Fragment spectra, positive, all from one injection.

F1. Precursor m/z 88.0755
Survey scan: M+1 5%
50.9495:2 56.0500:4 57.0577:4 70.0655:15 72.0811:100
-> Ion C4H10NO+, likely [M+H]+ of C4H9NO; structure open. Observed at 20.2 min. CE 53.

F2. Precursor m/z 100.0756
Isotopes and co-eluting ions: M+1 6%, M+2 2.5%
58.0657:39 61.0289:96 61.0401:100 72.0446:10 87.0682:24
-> The ion is C5H10NO+. Much of the strong signal is not assigned to this ion. Observed at 19.2 min. CE 53.

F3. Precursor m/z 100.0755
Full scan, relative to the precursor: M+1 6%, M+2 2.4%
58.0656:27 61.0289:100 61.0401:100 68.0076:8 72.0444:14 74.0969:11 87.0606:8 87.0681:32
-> The ion is C5H10NO+. This scan alone may not settle the call. Much of the strong signal is not assigned to this ion. Observed at 20.8 min. CE 53.

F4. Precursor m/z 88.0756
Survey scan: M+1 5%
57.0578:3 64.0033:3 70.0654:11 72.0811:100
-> Ion C4H10NO+, likely [M+H]+ of C4H9NO; structure open. Observed at 19.4 min. CE 53.

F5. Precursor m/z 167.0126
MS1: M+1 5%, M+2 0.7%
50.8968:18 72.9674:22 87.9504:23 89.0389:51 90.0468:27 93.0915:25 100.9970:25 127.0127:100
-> Probably not a sample metabolite as such: calcium adduct ion, CaC5H7N2O2+. This scan alone may not settle the call. Estimated probability 0.74. Observed at 20.4 min. CE 53.

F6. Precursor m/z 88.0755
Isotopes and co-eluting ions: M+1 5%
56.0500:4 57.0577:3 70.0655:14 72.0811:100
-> Ion C4H10NO+, likely [M+H]+ of C4H9NO; structure open. Observed at 19.9 min. CE 53.

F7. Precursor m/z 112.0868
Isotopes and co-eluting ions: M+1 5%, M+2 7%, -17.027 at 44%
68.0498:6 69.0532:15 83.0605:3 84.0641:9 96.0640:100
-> The ion is C5H10N3+. Much of the strong signal is not assigned to this ion. Observed at 19.6 min. CE 53.

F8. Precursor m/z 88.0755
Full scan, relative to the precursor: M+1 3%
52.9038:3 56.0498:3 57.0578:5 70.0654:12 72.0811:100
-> Ion C4H10NO+, likely [M+H]+ of C4H9NO; structure open. Observed at 19.8 min. CE 53.

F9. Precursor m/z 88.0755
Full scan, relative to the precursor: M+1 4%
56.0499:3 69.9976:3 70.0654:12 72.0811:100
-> Ion C4H10NO+, likely [M+H]+ of C4H9NO; structure open. Observed at 20.5 min. CE 53.

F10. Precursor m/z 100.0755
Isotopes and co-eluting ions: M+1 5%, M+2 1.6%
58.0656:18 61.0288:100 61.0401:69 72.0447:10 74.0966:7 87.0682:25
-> The ion is C5H10NO+. Much of the strong signal is not assigned to this ion. Observed at 20.7 min. CE 53.

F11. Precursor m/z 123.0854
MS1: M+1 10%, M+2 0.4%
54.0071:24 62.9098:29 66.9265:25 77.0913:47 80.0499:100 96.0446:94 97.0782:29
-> Not annotated. Observed at 19.5 min. CE 53.

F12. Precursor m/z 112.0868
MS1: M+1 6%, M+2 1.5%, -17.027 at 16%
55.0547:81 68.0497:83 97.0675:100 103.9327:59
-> The ion is C5H10N3+. Estimated probability 0.99. Observed at 19.7 min. CE 53.
Annotated peaks: 55.0547 C4H7+ (loss of CH3N3); 68.0497 C4H6N+ (loss of CH4N2)

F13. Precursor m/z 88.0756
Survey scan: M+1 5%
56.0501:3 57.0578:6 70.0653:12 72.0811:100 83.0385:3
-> Ion C4H10NO+, likely [M+H]+ of C4H9NO; structure open. Observed at 21.0 min. CE 53.

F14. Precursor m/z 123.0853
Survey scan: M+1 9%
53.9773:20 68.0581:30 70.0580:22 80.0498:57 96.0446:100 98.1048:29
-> Unassigned. Observed at 20.0 min. CE 53.

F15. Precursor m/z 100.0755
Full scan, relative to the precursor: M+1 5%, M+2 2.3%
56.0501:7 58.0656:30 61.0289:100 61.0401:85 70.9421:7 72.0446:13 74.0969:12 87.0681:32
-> The ion is C5H10NO+. Much of the strong signal is not assigned to this ion. Observed at 19.9 min. CE 53.

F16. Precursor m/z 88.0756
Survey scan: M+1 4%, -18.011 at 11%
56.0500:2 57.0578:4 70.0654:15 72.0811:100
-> Ion C4H10NO+, likely [M+H]+ of C4H9NO; structure open. Observed at 19.5 min. CE 53.

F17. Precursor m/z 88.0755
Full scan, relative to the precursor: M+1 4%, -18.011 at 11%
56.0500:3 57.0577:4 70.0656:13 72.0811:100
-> Ion C4H10NO+, likely [M+H]+ of C4H9NO; structure open. Observed at 19.1 min. CE 53.

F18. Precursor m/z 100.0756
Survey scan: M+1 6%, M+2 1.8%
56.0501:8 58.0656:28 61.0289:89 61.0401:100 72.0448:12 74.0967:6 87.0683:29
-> The ion is C5H10NO+. Much of the strong signal is not assigned to this ion. Observed at 19.6 min. CE 53.

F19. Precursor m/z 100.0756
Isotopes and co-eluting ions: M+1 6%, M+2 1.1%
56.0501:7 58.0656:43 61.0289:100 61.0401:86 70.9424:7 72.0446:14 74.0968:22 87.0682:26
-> The ion is C5H10NO+. Much of the strong signal is not assigned to this ion. Observed at 21.5 min. CE 53.

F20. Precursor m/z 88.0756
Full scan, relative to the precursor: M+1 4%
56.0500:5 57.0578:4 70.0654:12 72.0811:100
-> Ion C4H10NO+, likely [M+H]+ of C4H9NO; structure open. Observed at 20.7 min. CE 53.

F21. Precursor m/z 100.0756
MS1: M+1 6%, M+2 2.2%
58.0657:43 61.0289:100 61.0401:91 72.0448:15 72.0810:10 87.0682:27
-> The ion is C5H10NO+. Much of the strong signal is not assigned to this ion. Observed at 20.4 min. CE 53.

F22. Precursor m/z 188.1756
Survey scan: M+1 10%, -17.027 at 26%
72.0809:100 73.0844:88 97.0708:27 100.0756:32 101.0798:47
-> Ion C9H22N3O+, likely [M+H]+ of C9H21N3O; structure open. Much of the strong signal is not assigned to this ion. Observed at 19.2 min. CE 53.

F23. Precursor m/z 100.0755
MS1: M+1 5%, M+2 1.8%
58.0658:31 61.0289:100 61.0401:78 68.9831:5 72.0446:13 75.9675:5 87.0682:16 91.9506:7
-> The ion is C5H10NO+. This scan alone may not settle the call. Much of the strong signal is not assigned to this ion. Observed at 20.3 min. CE 53.

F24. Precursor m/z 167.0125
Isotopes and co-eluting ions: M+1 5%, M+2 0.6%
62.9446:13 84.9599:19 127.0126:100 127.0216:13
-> Likely inorganic or metal-containing ion. This scan alone may not settle the call. Estimated probability 0.78. Observed at 20.0 min. CE 53.

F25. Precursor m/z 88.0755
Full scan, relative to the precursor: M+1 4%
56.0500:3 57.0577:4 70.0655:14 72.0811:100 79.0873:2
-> Ion C4H10NO+, likely [M+H]+ of C4H9NO; structure open. Observed at 20.3 min. CE 53.

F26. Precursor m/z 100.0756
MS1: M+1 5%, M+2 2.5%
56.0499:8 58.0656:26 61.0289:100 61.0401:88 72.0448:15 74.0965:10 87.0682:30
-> The ion is C5H10NO+. Much of the strong signal is not assigned to this ion. Observed at 19.2 min. CE 53.

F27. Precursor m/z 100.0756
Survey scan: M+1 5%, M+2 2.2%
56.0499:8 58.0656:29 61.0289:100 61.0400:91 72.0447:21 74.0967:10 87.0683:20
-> The ion is C5H10NO+. Much of the strong signal is not assigned to this ion. Observed at 19.7 min. CE 53.

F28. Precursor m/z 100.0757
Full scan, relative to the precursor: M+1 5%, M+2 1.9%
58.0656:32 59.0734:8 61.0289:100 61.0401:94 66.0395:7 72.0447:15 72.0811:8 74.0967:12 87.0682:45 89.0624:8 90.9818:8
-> The ion is C5H10NO+. Much of the strong signal is not assigned to this ion. Observed at 21.2 min. CE 53.

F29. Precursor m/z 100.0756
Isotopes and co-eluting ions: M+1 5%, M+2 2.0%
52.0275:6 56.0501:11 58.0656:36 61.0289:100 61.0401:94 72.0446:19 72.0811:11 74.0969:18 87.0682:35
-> The ion is C5H10NO+. Much of the strong signal is not assigned to this ion. Observed at 21.1 min. CE 53.

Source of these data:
Organism or sample type: Rattus norvegicus
Mass spectrometer: Thermo Q Exactive Orbitrap
Study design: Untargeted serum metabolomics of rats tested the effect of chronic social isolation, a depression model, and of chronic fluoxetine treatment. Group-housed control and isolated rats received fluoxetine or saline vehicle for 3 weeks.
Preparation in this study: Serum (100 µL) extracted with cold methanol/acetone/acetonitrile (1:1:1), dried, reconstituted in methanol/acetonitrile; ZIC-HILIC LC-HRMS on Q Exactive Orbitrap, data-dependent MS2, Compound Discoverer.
Run details: material: serum; treatment: fluoxetine; dose: 15 mg/kg/day; health: chronic social isolation (depression model); time: 3 weeks treatment
Title: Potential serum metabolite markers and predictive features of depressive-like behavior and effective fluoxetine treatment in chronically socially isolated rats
